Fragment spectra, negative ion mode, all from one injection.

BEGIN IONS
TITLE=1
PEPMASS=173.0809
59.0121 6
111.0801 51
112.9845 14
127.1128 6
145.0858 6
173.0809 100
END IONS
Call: Mass differences fit CO to 145.0858. RT = 2004 s Energy setting: 21.5.

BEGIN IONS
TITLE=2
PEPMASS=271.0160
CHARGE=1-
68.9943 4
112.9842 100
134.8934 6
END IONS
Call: Likely inorganic or metal-containing ion. RT = 2002 s Energy setting: 21.5.

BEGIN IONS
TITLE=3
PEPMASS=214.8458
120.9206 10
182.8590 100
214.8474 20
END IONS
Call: Likely inorganic or metal-containing ion. This scan alone may not settle the call. The spectrum may be mixed. RT = 2006 s Energy setting: 21.5.

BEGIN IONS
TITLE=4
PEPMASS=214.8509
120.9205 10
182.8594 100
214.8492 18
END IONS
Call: Likely inorganic or metal-containing ion. This scan alone may not settle the call. The spectrum may be mixed. RT = 2003 s Energy setting: 21.5.

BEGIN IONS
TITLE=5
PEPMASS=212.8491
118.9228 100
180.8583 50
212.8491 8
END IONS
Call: Likely inorganic or metal-containing ion. The spectrum may be mixed. RT = 2006 s Energy setting: 21.5.

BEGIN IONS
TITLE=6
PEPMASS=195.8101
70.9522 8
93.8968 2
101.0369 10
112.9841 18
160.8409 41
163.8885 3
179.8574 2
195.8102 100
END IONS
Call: Likely inorganic or metal-containing ion. RT = 2005 s Energy setting: 21.5.

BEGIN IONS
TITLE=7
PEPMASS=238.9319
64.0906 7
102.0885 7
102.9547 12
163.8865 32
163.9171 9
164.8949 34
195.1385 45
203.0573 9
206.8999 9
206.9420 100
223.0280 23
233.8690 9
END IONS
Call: Likely inorganic or metal-containing ion. RT = 2004 s Energy setting: 21.5.

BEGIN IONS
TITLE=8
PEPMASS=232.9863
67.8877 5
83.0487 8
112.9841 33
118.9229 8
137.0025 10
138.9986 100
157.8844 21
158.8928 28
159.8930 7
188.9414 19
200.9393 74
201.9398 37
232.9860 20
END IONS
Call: Likely inorganic or metal-containing ion. The spectrum may be mixed. RT = 2004 s Energy setting: 21.5.

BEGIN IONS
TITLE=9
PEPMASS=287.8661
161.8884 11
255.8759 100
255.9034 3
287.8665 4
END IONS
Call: Likely inorganic or metal-containing ion. This scan alone may not settle the call. RT = 2004 s Energy setting: 21.5.

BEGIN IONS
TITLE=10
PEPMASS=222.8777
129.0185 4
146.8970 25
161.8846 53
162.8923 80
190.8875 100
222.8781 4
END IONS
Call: Likely inorganic or metal-containing ion. RT = 2007 s Energy setting: 21.5.

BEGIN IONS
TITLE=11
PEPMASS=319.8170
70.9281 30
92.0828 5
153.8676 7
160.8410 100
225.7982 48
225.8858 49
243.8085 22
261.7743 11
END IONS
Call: Likely inorganic or metal-containing ion. RT = 2005 s Energy setting: 21.5.

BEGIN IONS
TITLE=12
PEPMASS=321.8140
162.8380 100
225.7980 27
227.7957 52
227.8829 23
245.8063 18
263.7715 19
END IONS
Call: Likely inorganic or metal-containing ion. RT = 2003 s Energy setting: 21.5.

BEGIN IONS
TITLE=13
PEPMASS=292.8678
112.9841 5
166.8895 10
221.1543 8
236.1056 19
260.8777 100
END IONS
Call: Likely inorganic or metal-containing ion. RT = 2002 s Energy setting: 21.5.

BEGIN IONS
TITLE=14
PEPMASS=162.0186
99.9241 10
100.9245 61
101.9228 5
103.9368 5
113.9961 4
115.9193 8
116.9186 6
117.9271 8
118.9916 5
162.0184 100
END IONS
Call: Likely inorganic or metal-containing ion. The spectrum may be mixed. RT = 2003 s Energy setting: 21.5.

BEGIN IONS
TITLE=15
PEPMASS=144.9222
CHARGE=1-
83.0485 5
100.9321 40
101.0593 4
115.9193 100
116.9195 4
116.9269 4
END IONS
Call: Likely inorganic or metal-containing ion. RT = 2006 s Energy setting: 21.5.

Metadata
Species: Solanum lycopersicum
Mass spectrometer: Thermo Q Exactive Plus Orbitrap
Preparation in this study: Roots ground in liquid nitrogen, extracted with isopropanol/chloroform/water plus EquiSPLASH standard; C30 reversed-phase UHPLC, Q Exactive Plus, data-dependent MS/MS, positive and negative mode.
Treatment: hypoxia (48 h waterlogging)
Extract: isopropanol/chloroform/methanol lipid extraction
Material: roots
Method: C30 reversed phase, negative mode
Strain: Moneymaker
Data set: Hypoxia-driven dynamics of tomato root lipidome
